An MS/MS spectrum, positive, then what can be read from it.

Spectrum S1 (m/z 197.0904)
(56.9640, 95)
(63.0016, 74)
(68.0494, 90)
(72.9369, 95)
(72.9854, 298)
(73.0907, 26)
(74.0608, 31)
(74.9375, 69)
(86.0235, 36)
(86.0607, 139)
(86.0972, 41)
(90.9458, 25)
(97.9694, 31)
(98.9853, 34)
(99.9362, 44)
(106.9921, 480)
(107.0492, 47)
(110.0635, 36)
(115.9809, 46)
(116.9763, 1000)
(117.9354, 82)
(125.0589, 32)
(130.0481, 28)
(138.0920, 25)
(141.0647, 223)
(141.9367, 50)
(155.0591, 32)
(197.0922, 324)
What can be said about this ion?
Ion formula probably C9H13N2O3+. The call may need more than this one scan. Much of the strong signal is not assigned to this ion. Retention 564 s.

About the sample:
Species: Streptomyces sp.
Preparation in this study: Extracts of broth and mycelium from cultures in medium A and GYM, some with XAD resin; Agilent 6550 Q-TOF LC-MS; data converted to mzXML.
Extract: XAD resin adsorption
Material: culture broth
Strain: CBMAI 2043
Data set: Endophytic Streptomyces sp. CBMAI 2043
Keywords: Streptomyces, endophytic, Citrus
